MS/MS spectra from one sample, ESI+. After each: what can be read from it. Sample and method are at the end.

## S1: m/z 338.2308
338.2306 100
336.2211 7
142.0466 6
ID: Best ion formula, uncertain: C17H33NNaO4+. A better scan would help confirm this. Retention time: 10.9 min.

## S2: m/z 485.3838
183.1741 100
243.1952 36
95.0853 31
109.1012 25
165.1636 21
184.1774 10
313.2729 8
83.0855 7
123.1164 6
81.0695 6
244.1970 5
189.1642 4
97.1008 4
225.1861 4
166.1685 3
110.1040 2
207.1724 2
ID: Best ion formula, uncertain: C28H53O6+. Confidence 0.89. Retention time: 11.5 min.
Candidates for C14H26O3 [2M+H]+, with the chance of each: 0.06 [(Z)-12-hydroxydodec-9-enyl] acetate, CC(=O)OCCCCCCCCC=CCCO | 0.05 CC(=O)CCCCCCCCCCOC(C)=O (in silico) | 0.89 none of these
Peak formulas, by exact mass: 81.0695 C6H9+ | 83.0855 C6H11+ | 95.0853 C7H11+ | 97.1008 C7H13+ | 109.1012 C8H13+ | 123.1164 C9H15+ | 165.1636 C12H21+ | 183.1741 C12H23O+ | 189.1642 C14H21+ | 243.1952 C14H27O3+ | 313.2729 C19H37O3+

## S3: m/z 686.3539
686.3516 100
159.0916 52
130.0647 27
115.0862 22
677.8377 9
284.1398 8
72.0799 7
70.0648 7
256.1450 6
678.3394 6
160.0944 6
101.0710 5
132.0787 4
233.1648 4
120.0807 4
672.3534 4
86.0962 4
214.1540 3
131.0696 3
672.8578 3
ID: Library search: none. Formula: undetermined. By mass alone: 159.0916 C10H11N2+, 130.0647 C9H8N+, 120.0807 C8H10N+, 115.0862 C5H11N2O+, 101.0710 C4H9N2O+, 86.0962 C5H12N+, 70.0648 C4H8N+. Retention time: 10.8 min.

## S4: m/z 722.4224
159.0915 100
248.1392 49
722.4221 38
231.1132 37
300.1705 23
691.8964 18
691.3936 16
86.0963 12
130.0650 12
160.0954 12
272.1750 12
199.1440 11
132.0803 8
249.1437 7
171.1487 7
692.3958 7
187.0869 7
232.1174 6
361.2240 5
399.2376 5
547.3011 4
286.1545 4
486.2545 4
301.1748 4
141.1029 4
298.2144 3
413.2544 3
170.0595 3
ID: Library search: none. Formula: undetermined. By mass alone: 171.1487 C9H19N2O+, 159.0915 C10H11N2+, 132.0803 C9H10N+, 130.0650 C9H8N+, 86.0963 C5H12N+. Retention time: 11.3 min.

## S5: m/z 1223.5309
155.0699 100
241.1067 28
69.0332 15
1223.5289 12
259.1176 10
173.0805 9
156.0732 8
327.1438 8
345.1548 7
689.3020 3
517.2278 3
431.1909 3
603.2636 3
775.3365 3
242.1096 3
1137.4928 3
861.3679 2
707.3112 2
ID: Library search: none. Formula: undetermined. By mass alone: 173.0805 C8H13O4+, 155.0699 C8H11O3+, 69.0332 C4H5O+. Retention time: 12.8 min.

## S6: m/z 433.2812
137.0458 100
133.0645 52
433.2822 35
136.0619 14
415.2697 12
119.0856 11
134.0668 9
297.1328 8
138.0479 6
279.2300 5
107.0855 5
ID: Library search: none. Formula: undetermined. Losses from the precursor: H2O to 415.2697. By mass alone: 137.0458 C5H5N4O+, 136.0619 C5H6N5+, 119.0856 C9H11+. Retention time: 9.7 min.

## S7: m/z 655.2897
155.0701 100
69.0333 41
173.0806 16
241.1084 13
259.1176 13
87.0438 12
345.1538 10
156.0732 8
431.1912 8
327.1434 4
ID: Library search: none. Formula: undetermined. By mass alone: 173.0806 C8H13O4+, 155.0701 C8H11O3+, 87.0438 C4H7O2+, 69.0333 C4H5O+. Retention time: 13.1 min.

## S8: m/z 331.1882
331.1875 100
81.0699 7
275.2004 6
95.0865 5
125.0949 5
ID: Best ion formula, uncertain: C18H28NaO4+. Confidence 0.55. Retention time: 9.0 min.
Candidates for C18H28O4 [M+Na]+, with the chance of each: 0.30 5-O-Methylembelin, CCCCCCCCCCCC1=C(O)C(=O)C=C(OC)C1=O | 0.70 none of these
Peak formulas, by exact mass: 81.0699 C6H9+ | 331.1875 precursor

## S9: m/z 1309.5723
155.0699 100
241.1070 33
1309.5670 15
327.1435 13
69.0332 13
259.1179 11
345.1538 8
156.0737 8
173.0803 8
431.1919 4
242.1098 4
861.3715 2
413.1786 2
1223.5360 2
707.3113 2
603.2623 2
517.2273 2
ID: Best ion formula, uncertain: C60H93O31+. Confidence 0.62. Retention time: 13.1 min.
Candidates for C60H92O31 [M+H]+, with the chance of each: 0.18 CC(O)CC(=O)OC(C)CC(=O)OC(C)CC(=O)OC(C)CC(=O)OC(C)CC(=O)OC(C)CC(=O)OC(C)CC(=O)OC(C)CC(=O)OC(C)CC(=O)OC(C)CC(=O)OC(C)CC(=O)OC(C)CC(=O)OC(C)CC(=O)OC(C)CC(=O)OC(C)CC(=O)O (in silico) | 0.82 none of these
Peak formulas, by exact mass: 69.0332 C4H5O+ | 155.0699 C8H11O3+ | 173.0803 C8H13O4+ | 241.1070 C12H17O5+ | 259.1179 C12H19O6+ | 327.1435 C16H23O7+ | 345.1538 C16H25O8+ | 431.1919 C20H31O10+ | 1309.5670 precursor

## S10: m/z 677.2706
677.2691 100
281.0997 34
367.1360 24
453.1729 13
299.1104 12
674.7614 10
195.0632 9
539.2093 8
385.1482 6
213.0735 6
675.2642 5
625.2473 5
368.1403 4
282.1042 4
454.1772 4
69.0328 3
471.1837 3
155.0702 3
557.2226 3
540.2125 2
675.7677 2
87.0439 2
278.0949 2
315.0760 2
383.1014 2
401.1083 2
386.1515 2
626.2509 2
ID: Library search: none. Formula: undetermined. By mass alone: 155.0702 C8H11O3+, 87.0439 C4H7O2+. Retention time: 13.1 min.

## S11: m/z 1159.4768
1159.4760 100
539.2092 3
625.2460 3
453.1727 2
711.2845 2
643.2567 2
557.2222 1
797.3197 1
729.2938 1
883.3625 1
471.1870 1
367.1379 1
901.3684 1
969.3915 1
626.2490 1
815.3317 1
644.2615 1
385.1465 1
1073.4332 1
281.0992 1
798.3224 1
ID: C52H80NaO27+; most likely C52H80O27 as [M+Na]+. No structure assigned. Confidence 0.83. Retention time: 12.3 min.
Candidates for C52H80O27 [M+Na]+, with the chance of each: 0.17 CC(O)CC(=O)OC(C)CC(=O)OC(C)CC(=O)OC(C)CC(=O)OC(C)CC(=O)OC(C)CC(=O)OC(C)CC(=O)OC(C)CC(=O)OC(C)CC(=O)OC(C)CC(=O)OC(C)CC(=O)OC(C)CC(=O)OC(C)CC(=O)O (in silico) | 0.83 none of these
Peak formulas, by exact mass: 281.0992 C12H18NaO6+ | 367.1379 C18H23O8+ | 385.1465 C16H26NaO9+ | 453.1727 C20H30NaO10+ | 471.1870 C22H31O11+ | 643.2567 C28H44NaO15+ | 969.3915 C44H66NaO22+ | 1159.4760 precursor

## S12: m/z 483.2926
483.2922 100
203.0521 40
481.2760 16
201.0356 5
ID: Best ion formula, uncertain: C24H44NaO8+. Confidence 0.72. Retention time: 9.8 min.
Peak formulas, by exact mass: 203.0521 C6H12NaO6+ | 483.2922 precursor

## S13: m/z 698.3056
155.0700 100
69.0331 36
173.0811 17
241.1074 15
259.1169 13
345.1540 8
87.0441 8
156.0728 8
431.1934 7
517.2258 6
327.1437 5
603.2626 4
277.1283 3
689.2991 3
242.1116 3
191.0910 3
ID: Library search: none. Formula: undetermined. By mass alone: 173.0811 C8H13O4+, 155.0700 C8H11O3+, 87.0441 C4H7O2+, 69.0331 C4H5O+. Retention time: 13.4 min.

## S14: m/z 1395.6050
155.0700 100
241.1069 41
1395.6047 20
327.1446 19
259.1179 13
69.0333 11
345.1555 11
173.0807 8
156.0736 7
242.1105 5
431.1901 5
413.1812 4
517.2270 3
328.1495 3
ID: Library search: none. Formula: undetermined. By mass alone: 173.0807 C8H13O4+, 155.0700 C8H11O3+, 69.0333 C4H5O+. Retention time: 13.4 min.

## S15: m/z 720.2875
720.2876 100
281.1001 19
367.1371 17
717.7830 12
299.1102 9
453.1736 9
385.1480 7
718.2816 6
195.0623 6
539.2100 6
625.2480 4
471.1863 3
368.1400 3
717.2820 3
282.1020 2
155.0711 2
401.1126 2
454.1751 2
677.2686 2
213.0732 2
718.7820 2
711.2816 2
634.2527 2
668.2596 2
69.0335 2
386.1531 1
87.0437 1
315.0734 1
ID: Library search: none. Formula: undetermined. By mass alone: 87.0437 C4H7O2+, 69.0335 C4H5O+. Retention time: 13.4 min.

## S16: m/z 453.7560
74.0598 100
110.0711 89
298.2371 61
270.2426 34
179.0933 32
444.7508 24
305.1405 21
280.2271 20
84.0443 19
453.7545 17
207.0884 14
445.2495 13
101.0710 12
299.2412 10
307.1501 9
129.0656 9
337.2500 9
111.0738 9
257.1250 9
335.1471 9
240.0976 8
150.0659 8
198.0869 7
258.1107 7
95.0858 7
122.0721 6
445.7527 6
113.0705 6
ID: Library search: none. Formula: undetermined. By mass alone: 129.0656 C5H9N2O2+, 113.0705 C5H9N2O+, 110.0711 C5H8N3+, 101.0710 C4H9N2O+, 95.0858 C7H11+, 84.0443 C4H6NO+, 74.0598 C3H8NO+. Retention time: 8.9 min.

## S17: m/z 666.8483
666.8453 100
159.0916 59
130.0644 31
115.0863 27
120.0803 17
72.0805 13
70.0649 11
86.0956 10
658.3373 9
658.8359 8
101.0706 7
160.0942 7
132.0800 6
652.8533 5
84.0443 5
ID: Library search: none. Formula: undetermined. By mass alone: 159.0916 C10H11N2+, 120.0803 C8H10N+, 115.0863 C5H11N2O+, 101.0706 C4H9N2O+, 84.0443 C4H6NO+, 72.0805 C4H10N+, 70.0649 C4H8N+. Retention time: 11.2 min.

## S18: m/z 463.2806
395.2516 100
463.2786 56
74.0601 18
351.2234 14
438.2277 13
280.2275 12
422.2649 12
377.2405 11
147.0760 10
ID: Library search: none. Formula: undetermined. By mass alone: 147.0760 C5H11N2O3+, 74.0601 C3H8NO+. Retention time: 10.5 min.

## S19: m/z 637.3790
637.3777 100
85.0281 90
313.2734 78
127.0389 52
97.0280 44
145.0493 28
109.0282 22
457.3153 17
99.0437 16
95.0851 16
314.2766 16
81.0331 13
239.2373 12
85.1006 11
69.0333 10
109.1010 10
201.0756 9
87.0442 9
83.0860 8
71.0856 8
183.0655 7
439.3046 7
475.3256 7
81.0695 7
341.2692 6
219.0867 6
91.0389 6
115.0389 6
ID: Best ion formula, uncertain: C31H57O13+. Retention time: 11.3 min.
Peak formulas, by exact mass: 69.0333 C4H5O+ | 71.0856 C5H11+ | 81.0331 C5H5O+ | 81.0695 C6H9+ | 83.0860 C6H11+ | 85.0281 C4H5O2+ | 85.1006 C6H13+ | 87.0442 C4H7O2+ | 91.0389 C3H7O3+ | 95.0851 C7H11+ | 97.0280 C5H5O2+ | 99.0437 C5H7O2+ | 109.0282 C6H5O2+ | 109.1010 C8H13+ | 115.0389 C5H7O3+ | 127.0389 C6H7O3+ | 145.0493 C6H9O4+ | 183.0655 C9H11O4+ | 201.0756 C9H13O5+ | 219.0867 C9H15O6+ | 239.2373 C16H31O+ | 313.2734 C19H37O3+ | 341.2692 C20H37O4+ | 439.3046 C25H43O6+ | 457.3153 C25H45O7+ | 475.3256 C25H47O8+ | 637.3777 precursor

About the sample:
Organism: Burkholderia cenocepacia
Mass spectrometer: impact II
Preparation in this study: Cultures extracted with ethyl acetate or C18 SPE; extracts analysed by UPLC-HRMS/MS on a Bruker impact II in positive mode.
Strain: K56-2
Genotype: hmgA mutant (pyomelanin-producing)
Method: positive mode, impact II
Medium: synthetic CF sputum medium (SCFM2)
Data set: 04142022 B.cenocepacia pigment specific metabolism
